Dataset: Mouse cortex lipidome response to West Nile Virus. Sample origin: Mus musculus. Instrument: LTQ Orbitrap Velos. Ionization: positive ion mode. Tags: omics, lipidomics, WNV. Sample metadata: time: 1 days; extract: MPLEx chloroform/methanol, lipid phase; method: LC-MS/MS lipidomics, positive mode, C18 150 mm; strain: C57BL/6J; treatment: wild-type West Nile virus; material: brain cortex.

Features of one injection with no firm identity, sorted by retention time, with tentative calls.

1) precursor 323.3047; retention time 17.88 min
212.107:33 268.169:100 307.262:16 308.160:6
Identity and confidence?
Best ion formula, uncertain: C20H39N2O+. This ion alone may not settle the call. Some main peaks are unassigned, so the spectrum may be mixed.

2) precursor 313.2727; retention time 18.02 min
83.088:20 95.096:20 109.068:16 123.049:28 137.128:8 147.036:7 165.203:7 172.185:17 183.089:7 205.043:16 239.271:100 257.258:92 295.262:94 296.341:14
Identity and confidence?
Best ion formula, uncertain: C19H37O3+.

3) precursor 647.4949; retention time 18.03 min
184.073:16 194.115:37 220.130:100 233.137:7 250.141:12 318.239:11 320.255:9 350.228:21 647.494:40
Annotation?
Likely formula C36H68N2O6 ([M+Na]+, ion C36H68N2NaO6+).
Assigned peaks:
m/z 194.115 C9H17NNaO2+
m/z 220.130 C11H19NNaO2+
m/z 233.137 C11H21O5+
m/z 250.141 C12H21NNaO3+
m/z 318.239 C18H33NNaO2+
m/z 320.255 C18H35NNaO2+
m/z 350.228 C18H33NNaO4+
m/z 647.494 precursor

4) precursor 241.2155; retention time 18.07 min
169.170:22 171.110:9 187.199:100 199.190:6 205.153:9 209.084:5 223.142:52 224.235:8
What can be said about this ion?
Ion formula C15H29O2+; adduct and structure open. This scan alone may not settle the call. Some main peaks are unassigned, so the spectrum may be mixed.

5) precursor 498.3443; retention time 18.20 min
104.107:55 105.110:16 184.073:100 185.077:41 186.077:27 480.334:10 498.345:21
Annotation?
Neutral losses: H2O to 480.334. Fragments with one fitting formula: 104.107 C5H14NO+. Possible markers: 104.107 (choline). No confident formula. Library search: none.

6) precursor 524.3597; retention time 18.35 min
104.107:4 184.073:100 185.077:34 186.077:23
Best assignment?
Best ion formula, uncertain: C26H53NO7P+. Class: Glycerophospholipids. The selected precursor is its M+2 isotope peak.

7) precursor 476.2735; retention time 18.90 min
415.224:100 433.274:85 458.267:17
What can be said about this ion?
Best ion formula, uncertain: C21H44NNaO7P+. This scan alone may not settle the call.

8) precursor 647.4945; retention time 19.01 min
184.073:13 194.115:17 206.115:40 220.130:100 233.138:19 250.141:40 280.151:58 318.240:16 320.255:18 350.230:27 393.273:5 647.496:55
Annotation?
Likely formula C36H68N2O6 ([M+Na]+, ion C36H68N2NaO6+).
Assigned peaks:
m/z 194.115 C9H17NNaO2+
m/z 206.115 C10H17NNaO2+
m/z 220.130 C11H19NNaO2+
m/z 233.138 C11H21O5+
m/z 250.141 C12H21NNaO3+
m/z 280.151 C13H23NNaO4+
m/z 318.240 C18H33NNaO2+
m/z 320.255 C18H35NNaO2+
m/z 350.230 C18H33NNaO4+
m/z 647.496 precursor

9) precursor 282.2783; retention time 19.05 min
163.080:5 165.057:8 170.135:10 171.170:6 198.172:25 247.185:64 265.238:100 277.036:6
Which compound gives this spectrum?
Ion formula C18H36NO+; adduct and structure open.

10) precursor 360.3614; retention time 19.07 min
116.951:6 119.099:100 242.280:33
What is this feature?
Best ion formula, uncertain: C25H46N+.

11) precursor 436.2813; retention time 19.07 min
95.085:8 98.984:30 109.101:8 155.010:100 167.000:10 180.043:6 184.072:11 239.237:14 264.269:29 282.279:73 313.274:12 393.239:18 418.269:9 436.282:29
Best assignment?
Tentatively the lipid LPE O-16:2 (C21H42NO6P, [M+H]+).
Assigned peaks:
m/z 95.085 C7H11+
m/z 98.984 H4O4P+
m/z 109.101 C8H13+
m/z 155.010 C3H8O5P+
m/z 180.043 C5H11NO4P+
m/z 184.072 C5H15NO4P+
m/z 239.237 C16H31O+
m/z 264.269 C18H34N+
m/z 282.279 C18H36NO+
m/z 313.274 C19H37O3+
m/z 393.239 C19H38O6P+ loss of C2H5N
m/z 436.282 precursor

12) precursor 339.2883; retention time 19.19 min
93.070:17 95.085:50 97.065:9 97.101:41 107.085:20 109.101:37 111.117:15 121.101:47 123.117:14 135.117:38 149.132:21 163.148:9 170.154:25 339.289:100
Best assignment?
Likely formula C21H40O4 ([M+H-H2O]+, ion C21H39O3+).
Assigned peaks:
m/z 93.070 C7H9+
m/z 95.085 C7H11+
m/z 97.065 C6H9O+
m/z 97.101 C7H13+
m/z 107.085 C8H11+
m/z 109.101 C8H13+
m/z 111.117 C8H15+
m/z 121.101 C9H13+
m/z 123.117 C9H15+
m/z 135.117 C10H15+
m/z 149.132 C11H17+
m/z 163.148 C12H19+
m/z 339.289 precursor

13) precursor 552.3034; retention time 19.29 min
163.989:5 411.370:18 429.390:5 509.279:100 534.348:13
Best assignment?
Ion formula C27H48NNaO7P+; adduct and structure open. This scan alone may not settle the call. Some main peaks are unassigned, so the spectrum may be mixed.

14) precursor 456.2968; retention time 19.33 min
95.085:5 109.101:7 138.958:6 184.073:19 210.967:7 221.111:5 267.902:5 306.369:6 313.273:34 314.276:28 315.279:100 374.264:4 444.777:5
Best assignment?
Neutral losses: C2H8NO4P to 315.279. Fragments with one fitting formula: 109.101 C8H13+, 95.085 C7H11+. No confident formula. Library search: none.

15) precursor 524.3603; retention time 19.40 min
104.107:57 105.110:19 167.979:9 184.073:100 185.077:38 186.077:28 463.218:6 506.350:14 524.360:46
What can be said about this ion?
Best ion formula, uncertain: C26H53NO7P+. Class: Glycerophospholipids. The selected precursor is its M+2 isotope peak.

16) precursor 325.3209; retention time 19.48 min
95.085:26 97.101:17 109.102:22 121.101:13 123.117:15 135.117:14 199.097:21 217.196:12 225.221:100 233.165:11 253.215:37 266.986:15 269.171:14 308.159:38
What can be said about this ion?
Best ion formula, uncertain: C20H41N2O+. This scan alone may not settle the call.
Assigned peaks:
m/z 95.085 C7H11+
m/z 97.101 C7H13+
m/z 109.102 C8H13+
m/z 121.101 C9H13+
m/z 123.117 C9H15+
m/z 135.117 C10H15+
m/z 225.221 C15H29O+

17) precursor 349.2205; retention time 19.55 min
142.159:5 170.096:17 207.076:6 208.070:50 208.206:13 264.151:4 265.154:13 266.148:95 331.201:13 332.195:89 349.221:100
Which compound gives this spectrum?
Neutral losses: NH3 to 332.195. Fragments with one fitting formula: 142.159 C9H20N+. Formula candidates: C16H30N4NaO3+ (75% of fragment height). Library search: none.

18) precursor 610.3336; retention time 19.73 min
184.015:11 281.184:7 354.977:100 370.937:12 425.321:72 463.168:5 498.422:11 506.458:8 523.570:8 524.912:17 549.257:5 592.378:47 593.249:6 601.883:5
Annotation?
Likely siloxane background ion. This scan alone may not settle the call.

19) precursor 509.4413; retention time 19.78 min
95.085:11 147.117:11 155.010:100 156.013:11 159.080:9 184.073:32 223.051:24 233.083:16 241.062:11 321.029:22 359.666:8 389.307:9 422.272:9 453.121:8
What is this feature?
Fragments with one fitting formula: 147.117 C11H15+, 95.085 C7H11+. No confident formula. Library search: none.

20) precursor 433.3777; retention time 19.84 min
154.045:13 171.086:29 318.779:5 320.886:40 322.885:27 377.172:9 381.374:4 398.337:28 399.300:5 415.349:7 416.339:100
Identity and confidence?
Best ion formula, uncertain: C27H49N2O2+. This scan alone may not settle the call.

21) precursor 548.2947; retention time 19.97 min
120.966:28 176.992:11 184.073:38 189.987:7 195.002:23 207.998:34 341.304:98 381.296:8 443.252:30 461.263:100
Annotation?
Tentatively the lipid LPS 18:0 (C24H48NO9P, [M+Na]+).
Assigned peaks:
m/z 176.992 C3H7NaO5P+
m/z 189.987 C3H6NNaO5P+
m/z 195.002 C3H9NaO6P+
m/z 207.998 C3H8NNaO6P+
m/z 341.304 C21H41O3+
m/z 381.296 C21H42NaO4+
m/z 443.252 C21H41NaO6P+
m/z 461.263 C21H43NaO7P+ loss of C3H5NO2

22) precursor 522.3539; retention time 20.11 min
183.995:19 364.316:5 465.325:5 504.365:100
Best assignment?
Ion formula C26H53NO7P+; adduct and structure open. This scan alone may not settle the call. Some main peaks are unassigned, so the spectrum may be mixed.

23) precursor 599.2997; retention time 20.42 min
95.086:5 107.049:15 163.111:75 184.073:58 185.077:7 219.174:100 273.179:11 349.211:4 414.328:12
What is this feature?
Fragments with one fitting formula: 163.111 C11H15O+, 107.049 C7H7O+. No confident formula. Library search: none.

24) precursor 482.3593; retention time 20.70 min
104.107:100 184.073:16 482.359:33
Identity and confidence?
Likely the lipid LPC O-16:0 (C24H52NO6P, [M+H]+).
Assigned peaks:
m/z 104.107 C5H14NO+
m/z 184.073 C5H15NO4P+
m/z 482.359 precursor

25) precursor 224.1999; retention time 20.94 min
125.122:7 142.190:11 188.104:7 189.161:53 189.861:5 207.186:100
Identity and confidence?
Best ion formula, uncertain: C14H26NO+. This scan alone may not settle the call. Some main peaks are unassigned, so the spectrum may be mixed.

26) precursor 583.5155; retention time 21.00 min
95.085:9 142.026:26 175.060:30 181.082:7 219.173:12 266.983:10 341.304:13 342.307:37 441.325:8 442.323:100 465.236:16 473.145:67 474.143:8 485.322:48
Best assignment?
Fragments with one fitting formula: 95.085 C7H11+. No confident formula. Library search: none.

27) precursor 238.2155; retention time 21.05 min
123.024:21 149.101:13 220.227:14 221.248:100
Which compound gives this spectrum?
Ion formula C15H28NO+; adduct and structure open. This scan alone may not settle the call. Some main peaks are unassigned, so the spectrum may be mixed.

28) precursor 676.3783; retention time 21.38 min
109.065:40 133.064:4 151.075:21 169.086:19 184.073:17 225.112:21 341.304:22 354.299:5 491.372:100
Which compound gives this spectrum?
Tentatively the lipid PS 27:3;O (C33H58NO11P, [M+H]+).
Assigned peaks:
m/z 109.065 C7H9O+
m/z 133.064 C9H9O+
m/z 151.075 C9H11O2+
m/z 169.086 C9H13O3+
m/z 184.073 C5H15NO4P+
m/z 225.112 C12H17O4+
m/z 341.304 C21H41O3+
m/z 354.299 C21H40NO3+
m/z 491.372 C30H51O5+

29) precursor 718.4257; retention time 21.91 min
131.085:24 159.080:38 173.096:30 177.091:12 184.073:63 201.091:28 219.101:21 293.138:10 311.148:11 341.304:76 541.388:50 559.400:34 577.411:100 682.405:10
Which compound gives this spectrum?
Best ion formula, uncertain: C36H65NO11P+. This scan alone may not settle the call.
Assigned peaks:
m/z 131.085 C10H11+
m/z 159.080 C11H11O+
m/z 173.096 C12H13O+
m/z 177.091 C11H13O2+
m/z 184.073 C5H15NO4P+
m/z 201.091 C13H13O2+
m/z 219.101 C13H15O3+
m/z 293.138 C16H21O5+
m/z 311.148 C16H23O6+
m/z 341.304 C21H41O3+
m/z 559.400 C34H55O6+
m/z 577.411 C34H57O7+
m/z 682.405 C36H61NO9P+ loss of 2 H2O
